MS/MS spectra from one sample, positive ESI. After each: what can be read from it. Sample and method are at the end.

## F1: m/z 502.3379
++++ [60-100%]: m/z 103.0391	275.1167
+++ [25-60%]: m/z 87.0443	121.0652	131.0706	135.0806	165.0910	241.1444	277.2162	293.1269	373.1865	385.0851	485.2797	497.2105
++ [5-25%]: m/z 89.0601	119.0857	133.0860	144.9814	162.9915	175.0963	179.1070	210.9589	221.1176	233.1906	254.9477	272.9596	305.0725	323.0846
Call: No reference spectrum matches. Ranked ion formulas (unconfirmed): C26H48NO8+ 0.34. Low-mass fragments fit 135.0806 C9H11O+, 131.0706 C6H11O3+, 121.0652 C8H9O+, 119.0857 C9H11+, 103.0391 C4H7O3+, 89.0601 C4H9O2+, 87.0443 C4H7O2+. Possible markers: 89.0601 (polyethylene glycol unit). tR 317 s.

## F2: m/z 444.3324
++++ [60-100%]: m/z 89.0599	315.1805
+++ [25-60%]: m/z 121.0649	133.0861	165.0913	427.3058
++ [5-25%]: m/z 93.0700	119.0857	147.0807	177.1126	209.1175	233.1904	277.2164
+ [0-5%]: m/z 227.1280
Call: Likely CC(C)(C)CC(C)(C)c1ccc(OCCOCCOCCOCCOCCO)cc1 (C24H42O6, [M+NH4]+). Class: Benzene and substituted derivatives. Confidence 0.76. tR 316 s.
Peaks:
93.0700 C7H9+
119.0857 C9H11+
121.0649 C8H9O+
147.0807 C10H11O+
165.0913 C10H13O2+
209.1175 C12H17O3+
227.1280 C12H19O4+
233.1904 C16H25O+ (*CCOc1ccc(C(C)(C)CC(C)(C)C)cc1)
315.1805 C16H27O6+ (*c1ccc(OCCOCCOCCOCCOCCO)cc1)
427.3058 C24H43O6+ (loss of NH3)
Candidates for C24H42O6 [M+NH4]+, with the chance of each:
0.76 CC(C)(C)CC(C)(C)c1ccc(OCCOCCOCCOCCOCCO)cc1
0.24 other

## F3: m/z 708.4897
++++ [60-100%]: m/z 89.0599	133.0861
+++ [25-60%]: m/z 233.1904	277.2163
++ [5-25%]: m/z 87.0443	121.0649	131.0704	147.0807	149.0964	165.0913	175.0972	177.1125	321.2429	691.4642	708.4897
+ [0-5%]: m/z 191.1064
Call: [M+NH4]+ of C36H66O12; best candidate, uncertain: Octoxynol-11, CC(C)(C)CC(C)(C)c1ccc(OCCOCCOCCOCCOCCOCCOCCOCCOCCOCCOCCO)cc1. Confidence 0.58. tR 313 s.
Peaks:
87.0443 C4H7O2+
89.0599 C4H9O2+
121.0649 C8H9O+
131.0704 C6H11O3+
133.0861 C6H13O3+
147.0807 C10H11O+
149.0964 C10H13O+
165.0913 C10H13O2+
175.0972 C8H15O4+
177.1125 C8H17O4+
191.1064 C12H15O2+
233.1904 C16H25O+
277.2163 C18H29O2+
321.2429 C20H33O3+
691.4642 C36H67O12+ (loss of NH3)
708.4897 C36H70NO12+ precursor
Candidates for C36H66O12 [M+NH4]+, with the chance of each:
0.58 Octoxynol-11, CC(C)(C)CC(C)(C)c1ccc(OCCOCCOCCOCCOCCOCCOCCOCCOCCOCCOCCO)cc1
0.08 CCCCCCCCc1ccc(OCCOCCOCCOCCOCCOCCOCCOCCOCCOCCOCCO)cc1
0.34 other

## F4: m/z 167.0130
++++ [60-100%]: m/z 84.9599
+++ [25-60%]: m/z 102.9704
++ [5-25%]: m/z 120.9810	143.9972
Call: Likely inorganic or metal-containing ion. Confidence 0.80. tR 317 s.

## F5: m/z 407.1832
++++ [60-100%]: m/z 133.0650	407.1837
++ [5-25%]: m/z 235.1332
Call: Tentative composition C23H28NaO5+. Class: Benzene and substituted derivatives. Confidence 0.76. tR 314 s.
Peaks:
133.0650 C9H9O+
235.1332 C14H19O3+ (loss of C9H9NaO2)
407.1837 C23H28NaO5+ precursor

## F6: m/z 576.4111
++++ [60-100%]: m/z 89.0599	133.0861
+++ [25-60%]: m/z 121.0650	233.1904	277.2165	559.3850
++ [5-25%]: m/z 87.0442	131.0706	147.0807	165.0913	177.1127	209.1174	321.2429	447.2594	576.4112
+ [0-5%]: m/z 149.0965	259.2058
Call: [M+NH4]+ of C30H54O9; best candidate, uncertain: Anapoe-X-114, CC(C)(C)CC(C)(C)c1ccc(OCCOCCOCCOCCOCCOCCOCCOCCO)cc1. Confidence 0.53. tR 315 s.
Peaks:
87.0442 C4H7O2+
89.0599 C4H9O2+
121.0650 C8H9O+
131.0706 C6H11O3+
133.0861 C6H13O3+
147.0807 C10H11O+
149.0965 C10H13O+
165.0913 C10H13O2+
177.1127 C8H17O4+
209.1174 C12H17O3+
233.1904 C16H25O+
259.2058 C18H27O+
277.2165 C18H29O2+
447.2594 C22H39O9+ (loss of C8H19N)
559.3850 C30H55O9+ (loss of NH3)
576.4112 C30H58NO9+ precursor
Candidates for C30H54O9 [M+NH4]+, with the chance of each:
0.53 Anapoe-X-114, CC(C)(C)CC(C)(C)c1ccc(OCCOCCOCCOCCOCCOCCOCCOCCO)cc1
0.11 CCCCCCCCc1ccc(OCCOCCOCCOCCOCCOCCOCCOCCO)cc1
0.36 other

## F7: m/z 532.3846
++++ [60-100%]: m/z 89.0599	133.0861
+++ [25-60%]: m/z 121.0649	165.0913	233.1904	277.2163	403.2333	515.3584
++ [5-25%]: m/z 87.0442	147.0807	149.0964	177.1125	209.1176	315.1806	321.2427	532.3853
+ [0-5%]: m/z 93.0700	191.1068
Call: Likely CC(C)(C)CC(C)(C)c1ccc(OCCOCCOCCOCCOCCOCCOCCO)cc1 (C28H50O8, [M+NH4]+). Class: Benzene and substituted derivatives. Confidence 0.74. tR 315 s.
Peaks:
87.0442 C4H7O2+
93.0700 C7H9+
121.0649 C8H9O+
147.0807 C10H11O+
149.0964 C10H13O+
165.0913 C10H13O2+
191.1068 C12H15O2+
209.1176 C12H17O3+
233.1904 C16H25O+ (*CCOc1ccc(C(C)(C)CC(C)(C)C)cc1)
277.2163 C18H29O2+ (*CCOCCOc1ccc(C(C)(C)CC(C)(C)C)cc1)
315.1806 C16H27O6+
403.2333 C20H35O8+ (*c1ccc(OCCOCCOCCOCCOCCOCCOCCO)cc1)
515.3584 C28H51O8+ (loss of NH3)
532.3853 C28H54NO8+ precursor
Candidates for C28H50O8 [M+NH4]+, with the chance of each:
0.74 CC(C)(C)CC(C)(C)c1ccc(OCCOCCOCCOCCOCCOCCOCCO)cc1
0.26 other

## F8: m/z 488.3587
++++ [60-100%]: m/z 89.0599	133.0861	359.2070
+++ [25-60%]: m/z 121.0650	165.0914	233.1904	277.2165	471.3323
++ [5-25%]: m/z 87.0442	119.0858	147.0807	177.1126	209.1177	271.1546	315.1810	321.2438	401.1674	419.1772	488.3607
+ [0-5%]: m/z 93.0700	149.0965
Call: Likely CC(C)(C)CC(C)(C)c1ccc(OCCOCCOCCOCCOCCOCCO)cc1 (C26H46O7, [M+NH4]+). Class: Benzene and substituted derivatives. Confidence 0.77. tR 316 s.
Peaks:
87.0442 C4H7O2+
93.0700 C7H9+
119.0858 C9H11+
121.0650 C8H9O+
147.0807 C10H11O+
149.0965 C10H13O+
165.0914 C10H13O2+
209.1177 C12H17O3+
233.1904 C16H25O+ (*CCOc1ccc(C(C)(C)CC(C)(C)C)cc1)
271.1546 C14H23O5+
315.1810 C16H27O6+ (loss of C10H23NO)
359.2070 C18H31O7+ (*c1ccc(OCCOCCOCCOCCOCCOCCO)cc1)
471.3323 C26H47O7+ (loss of NH3)
488.3607 C26H50NO7+ precursor
Candidates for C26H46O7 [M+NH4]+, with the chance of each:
0.77 CC(C)(C)CC(C)(C)c1ccc(OCCOCCOCCOCCOCCOCCO)cc1
0.23 other

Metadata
Sample origin: Homo sapiens
Mass spectrometer: Q Exactive
Run details: clinical group: no disease reported; extract: methanol-water (1:1); method: C18 reverse phase, ESI positive, Q Exactive; material: tooth powder
Project: phase2 1000 teeth
MassIVE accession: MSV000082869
